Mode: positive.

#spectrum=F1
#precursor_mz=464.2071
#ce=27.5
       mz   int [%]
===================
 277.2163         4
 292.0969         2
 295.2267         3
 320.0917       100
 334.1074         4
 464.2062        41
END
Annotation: Tentative formulas, best first: C19H34N3O8S+ (score 0.19, explains 100%). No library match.

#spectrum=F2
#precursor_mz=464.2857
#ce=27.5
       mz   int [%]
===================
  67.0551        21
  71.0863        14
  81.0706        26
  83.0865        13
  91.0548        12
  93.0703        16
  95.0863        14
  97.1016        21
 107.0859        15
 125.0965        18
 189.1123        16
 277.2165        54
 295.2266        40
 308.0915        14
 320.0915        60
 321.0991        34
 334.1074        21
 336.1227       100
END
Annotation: Low-mass fragments fit 125.0965 C8H13O+, 107.0859 C8H11+, 97.1016 C7H13+, 93.0703 C7H9+, 91.0548 C7H7+, 81.0706 C6H9+. No formula scored well. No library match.

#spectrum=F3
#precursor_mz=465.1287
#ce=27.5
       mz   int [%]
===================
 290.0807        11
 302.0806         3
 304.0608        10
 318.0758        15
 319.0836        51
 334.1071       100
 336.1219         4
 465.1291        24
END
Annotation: Tentative formulas, best first: C24H21N2O8+ (score 0.39, explains 100%). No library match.

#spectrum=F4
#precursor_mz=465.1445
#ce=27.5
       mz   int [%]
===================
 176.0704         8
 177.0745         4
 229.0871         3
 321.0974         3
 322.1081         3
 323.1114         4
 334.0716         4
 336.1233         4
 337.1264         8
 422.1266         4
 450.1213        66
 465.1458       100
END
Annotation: Best ion formula, uncertain: C28H21N2O5+. (p = 0.81).
Chance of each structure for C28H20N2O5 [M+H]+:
COc1ccc2c3c(n(-c4ccc5c(C)cc(=O)[nH]c5c4)c(=O)c2c1OC)-c1ccccc1C3=O: 0.14
not listed: 0.86
Assigned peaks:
465.1458: C28H21N2O5+ precursor
450.1213: C27H18N2O5+•
334.0716: C19H12NO5+
322.1081: C19H16NO4+
229.0871: C14H13O3+
176.0704: C10H10NO2+

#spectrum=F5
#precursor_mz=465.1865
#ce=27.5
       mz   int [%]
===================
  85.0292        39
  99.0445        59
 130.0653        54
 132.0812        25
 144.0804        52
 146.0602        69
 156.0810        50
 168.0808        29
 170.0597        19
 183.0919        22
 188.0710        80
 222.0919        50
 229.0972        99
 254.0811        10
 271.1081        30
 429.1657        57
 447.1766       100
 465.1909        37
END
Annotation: Best ion formula, uncertain: C22H29N2O9+. (p = 0.55).
Assigned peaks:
465.1909: C22H29N2O9+ precursor
447.1766: C22H27N2O8+ (loss of H2O)
429.1657: C22H25N2O7+ (loss of 2 H2O)
271.1081: C15H15N2O3+
254.0811: C15H12NO3+
229.0972: C13H13N2O2+
222.0919: C15H12NO+
188.0710: C11H10NO2+
183.0919: C12H11N2+
170.0597: C11H8NO+
168.0808: C12H10N+
156.0810: C11H10N+
146.0602: C9H8NO+
144.0804: C10H10N+
132.0812: C9H10N+
130.0653: C9H8N+
99.0445: C5H7O2+
85.0292: C4H5O2+

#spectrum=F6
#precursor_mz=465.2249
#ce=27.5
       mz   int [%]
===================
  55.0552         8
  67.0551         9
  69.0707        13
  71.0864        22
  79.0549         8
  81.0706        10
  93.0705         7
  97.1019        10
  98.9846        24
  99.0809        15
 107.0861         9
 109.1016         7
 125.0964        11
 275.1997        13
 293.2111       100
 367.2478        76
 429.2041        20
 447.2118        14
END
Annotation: Mass differences fit 2 H2O to 429.2041, H3PO4 to 367.2478. Tentative formulas, best first: C21H38O9P+ (score 0.89, explains 71%). The first would be C21H37O9P as [M+H]+. Under C21H38O9P+: fragments: 429.2041 C21H34O7P+, 367.2478 C21H35O5+, 293.2111 C18H29O3+, 275.1997 C18H27O2+, 125.0964 C8H13O+, 109.1016 C8H13+, 107.0861 C8H11+, 99.0809 C6H11O+, 98.9846 H4O4P+, 97.1019 C7H13+, 93.0705 C7H9+, 81.0706 C6H9+, 79.0549 C6H7+, 71.0864 C5H11+, 69.0707 C5H9+, 67.0551 C5H7+, 55.0552 C4H7+. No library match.

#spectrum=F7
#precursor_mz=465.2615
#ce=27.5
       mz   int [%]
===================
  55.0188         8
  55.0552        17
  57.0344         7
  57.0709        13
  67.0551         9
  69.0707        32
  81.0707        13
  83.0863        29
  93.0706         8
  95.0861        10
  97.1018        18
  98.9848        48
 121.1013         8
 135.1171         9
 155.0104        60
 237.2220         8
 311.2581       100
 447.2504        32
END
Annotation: Likely the lipid LPG 16:1 (C22H43O9P, [M+H-H2O]+). (p = 0.70).
Assigned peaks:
447.2504: C22H40O7P+ (loss of H2O)
311.2581: C19H35O3+
237.2220: C16H29O+
155.0104: C3H8O5P+
135.1171: C10H15+
121.1013: C9H13+
98.9848: H4O4P+
97.1018: C7H13+
95.0861: C7H11+
93.0706: C7H9+
83.0863: C6H11+
81.0707: C6H9+
69.0707: C5H9+
67.0551: C5H7+
57.0709: C4H9+
57.0344: C3H5O+
55.0552: C4H7+
55.0188: C3H3O+

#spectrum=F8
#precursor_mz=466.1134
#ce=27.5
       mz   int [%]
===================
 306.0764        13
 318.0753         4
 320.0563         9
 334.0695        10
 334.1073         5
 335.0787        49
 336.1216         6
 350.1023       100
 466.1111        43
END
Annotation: Tentative formulas, best first: C24H20NO9+ (score 0.83, explains 89%). Under C24H20NO9+: assigned ions: 350.1023 C20H16NO5+, 334.1073 C20H16NO4+, 320.0563 C18H10NO5+, 318.0753 C19H12NO4+, 306.0764 C18H12NO4+. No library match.

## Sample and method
Species named by the depositors: Coptis chinensis
Mass spectrometer: Q Exactive
Study: Reference metabolome of Coptis chinensis, several tissues, redundant spectra removed
